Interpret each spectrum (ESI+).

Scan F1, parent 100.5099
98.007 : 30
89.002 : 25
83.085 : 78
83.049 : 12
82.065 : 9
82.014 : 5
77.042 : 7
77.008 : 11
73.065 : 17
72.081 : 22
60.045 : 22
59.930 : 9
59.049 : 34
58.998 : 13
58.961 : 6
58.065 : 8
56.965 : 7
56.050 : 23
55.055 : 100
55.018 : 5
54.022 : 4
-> No annotation. RT = 10.0 min

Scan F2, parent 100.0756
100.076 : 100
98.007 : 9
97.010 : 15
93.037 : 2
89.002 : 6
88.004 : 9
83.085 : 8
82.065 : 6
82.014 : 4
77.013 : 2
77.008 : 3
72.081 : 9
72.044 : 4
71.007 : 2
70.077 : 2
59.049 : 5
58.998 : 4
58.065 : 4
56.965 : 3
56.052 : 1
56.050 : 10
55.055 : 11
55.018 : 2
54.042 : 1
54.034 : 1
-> Ion formula C5H10NO+; adduct and structure open. RT = 10.0 min

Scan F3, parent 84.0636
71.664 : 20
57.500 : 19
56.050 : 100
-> C4H7N2+; most likely C4H6N2 as [M+H]+. No structure assigned. What was isolated is the M+1 isotope of that ion. RT = 10.0 min

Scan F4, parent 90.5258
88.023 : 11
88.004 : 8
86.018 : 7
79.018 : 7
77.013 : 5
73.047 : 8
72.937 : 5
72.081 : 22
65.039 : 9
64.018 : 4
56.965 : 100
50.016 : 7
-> Unassigned. RT = 10.0 min

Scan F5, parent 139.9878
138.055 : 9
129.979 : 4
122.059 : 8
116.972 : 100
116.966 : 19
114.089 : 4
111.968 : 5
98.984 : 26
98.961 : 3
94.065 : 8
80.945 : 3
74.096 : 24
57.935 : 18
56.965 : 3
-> Reads as inorganic or metal-containing ion. RT = 10.0 min

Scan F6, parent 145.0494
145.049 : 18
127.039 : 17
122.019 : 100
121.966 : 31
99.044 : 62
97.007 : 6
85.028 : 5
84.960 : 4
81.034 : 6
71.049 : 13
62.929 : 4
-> Ion formula C6H9O4+; adduct and structure open. May be an in-source fragment. Much of the strong signal is not assigned to this ion. RT = 10.0 min

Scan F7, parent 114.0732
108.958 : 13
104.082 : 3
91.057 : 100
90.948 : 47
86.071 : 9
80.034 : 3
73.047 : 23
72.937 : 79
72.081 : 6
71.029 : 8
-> Unknown. RT = 10.0 min

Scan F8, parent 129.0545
129.055 : 19 [C6H9O3+ (precursor)]
123.966 : 3
118.967 : 3
111.044 : 28 [C6H7O2+]
106.979 : 5
101.059 : 3
99.044 : 5 [C5H7O2+]
92.078 : 4
88.968 : 20
87.044 : 4
85.028 : 58 [C4H5O2+]
84.044 : 7
83.049 : 71 [C5H7O+]
73.945 : 3
73.028 : 4
71.049 : 6 [C4H7O+]
70.958 : 6
69.034 : 47 [C4H5O+]
61.029 : 8 [C2H5O2+]
57.034 : 15 [C3H5O+]
55.935 : 100
55.055 : 37 [C4H7+]
55.018 : 14 [C3H3O+]
-> Ion formula C6H9O3+; adduct and structure open. RT = 10.0 min.
Structure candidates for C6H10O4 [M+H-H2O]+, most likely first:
Isosorbide, OC1COC2C(O)COC12, p=0.26
Glucal, OCC1OC=CC(O)C1O, p=0.06
something else, p=0.68

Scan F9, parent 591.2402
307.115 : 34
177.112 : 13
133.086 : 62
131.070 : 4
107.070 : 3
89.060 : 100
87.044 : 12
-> Candidate ion formulas, none certain: C34H39O7S+, score 0.55; C28H40NaO12+, score 0.30. If right, neutral C34H38O7S, [M+H]+. Under C34H39O7S+: peaks explained: 307.115 C20H19OS+, 131.070 C6H11O3+, 87.044 C4H7O2+. RT = 10.0 min

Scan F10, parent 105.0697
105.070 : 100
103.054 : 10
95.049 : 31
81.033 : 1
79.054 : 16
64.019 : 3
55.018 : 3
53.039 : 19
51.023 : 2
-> Ion formula C8H9+; adduct and structure open. RT = 10.1 min

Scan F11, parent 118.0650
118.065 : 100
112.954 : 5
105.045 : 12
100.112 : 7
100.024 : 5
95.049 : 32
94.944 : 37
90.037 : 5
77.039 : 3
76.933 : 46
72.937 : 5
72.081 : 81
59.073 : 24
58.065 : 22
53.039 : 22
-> Ion formula C8H8N+; adduct and structure open. RT = 10.1 min

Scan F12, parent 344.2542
231.170 : 11 [C11H23N2O3+]
213.160 : 45 [C11H21N2O2+]
185.165 : 100 [C10H21N2O+]
132.102 : 4
86.096 : 52 [C5H12N+]
72.081 : 26 [C4H10N+]
-> Tentatively Val-Leu-Ile, CCC(C)C(NC(=O)C(CC(C)C)NC(=O)C(N)C(C)C)C(=O)O or a related isomer (C17H33N3O4, [M+H]+). Class: Polypeptides. RT = 10.1 min.
Structure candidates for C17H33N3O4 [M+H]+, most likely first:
Val-Ile-Ile, CCC(C)C(NC(=O)C(NC(=O)C(N)C(C)C)C(C)CC)C(=O)O, p=0.06
Val-Ile-Leu, CCC(C)C(NC(=O)C(N)C(C)C)C(=O)NC(CC(C)C)C(=O)O, p=0.04
Val-Leu-Ile, CCC(C)C(NC(=O)C(CC(C)C)NC(=O)C(N)C(C)C)C(=O)O, p=0.03
something else, p=0.87

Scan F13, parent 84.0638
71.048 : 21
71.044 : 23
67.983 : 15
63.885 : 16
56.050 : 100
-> C4H7N2+; most likely C4H6N2 as [M+H]+. No structure assigned. What was isolated is the M+1 isotope of that ion. RT = 10.1 min

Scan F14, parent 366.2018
201.123 : 22 [C9H17N2O3+]
173.128 : 100 [C8H17N2O2+]
166.086 : 13 [C9H12NO2+]
120.081 : 8 [C8H10N+]
86.096 : 14 [C5H12N+]
-> Tentatively Ser-Leu-Phe, CC(C)CC(NC(=O)C(N)CO)C(=O)NC(Cc1ccccc1)C(=O)O or a related isomer (C18H27N3O5, [M+H]+). Class: Polypeptides. RT = 10.2 min.
Structure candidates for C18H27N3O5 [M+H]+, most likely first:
Ser-Leu-Phe, CC(C)CC(NC(=O)C(N)CO)C(=O)NC(Cc1ccccc1)C(=O)O, p=0.26
Ser-Ile-Phe, CCC(C)C(NC(=O)C(N)CO)C(=O)NC(Cc1ccccc1)C(=O)O, p=0.07
something else, p=0.67

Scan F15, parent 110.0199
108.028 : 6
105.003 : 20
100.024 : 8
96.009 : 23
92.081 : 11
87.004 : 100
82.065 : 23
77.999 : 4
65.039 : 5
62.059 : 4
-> Likely magnesium adduct ion: MgC2H4N3O+. This scan alone may not settle the call. RT = 10.2 min

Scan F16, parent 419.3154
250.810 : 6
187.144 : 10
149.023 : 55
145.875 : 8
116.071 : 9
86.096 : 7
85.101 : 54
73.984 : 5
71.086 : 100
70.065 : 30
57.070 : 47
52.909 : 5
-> Low-mass fragments fit 116.071 C5H10NO2+, 86.096 C5H12N+, 85.101 C6H13+, 71.086 C5H11+, 70.065 C4H8N+, 57.070 C4H9+. Possible markers: 70.065 (proline immonium). RT = 10.2 min

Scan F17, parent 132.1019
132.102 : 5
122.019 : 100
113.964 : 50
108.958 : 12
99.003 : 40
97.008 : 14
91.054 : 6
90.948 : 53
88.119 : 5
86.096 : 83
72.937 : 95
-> C6H14NO2+; most likely C6H13NO2 as [M+H]+. No structure assigned. Much of the strong signal is not assigned to this ion. RT = 10.3 min

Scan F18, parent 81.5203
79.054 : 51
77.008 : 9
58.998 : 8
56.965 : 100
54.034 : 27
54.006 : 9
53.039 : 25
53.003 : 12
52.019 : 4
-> Not annotated. RT = 10.3 min

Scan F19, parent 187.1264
187.126 : 37 [C9H19N2S+ (precursor)]
170.081 : 6
169.098 : 6
142.086 : 72
128.070 : 9
127.087 : 36
124.076 : 4
99.092 : 3
98.024 : 7
96.081 : 4
92.077 : 3
88.039 : 6
88.022 : 39 [C3H6NS+]
83.086 : 6 [C6H11+]
82.065 : 4 [C5H8N+]
72.081 : 100 [C4H10N+]
55.055 : 3
-> C9H19N2S+; most likely C9H18N2S as [M+H]+. No structure assigned. RT = 10.4 min.
Structure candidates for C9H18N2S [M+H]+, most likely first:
3-cyclohexyl-1,1-dimethylthiourea, CN(C)C(=S)NC1CCCCC1, p=0.44
something else, p=0.56

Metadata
Organism: Homo sapiens
Sample: material: saliva; method: LC-MS/MS positive, data-dependent MS2 setting IE1
Data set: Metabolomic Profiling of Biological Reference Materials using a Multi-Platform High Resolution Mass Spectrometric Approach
Tags: Metabolomics, Biofluid
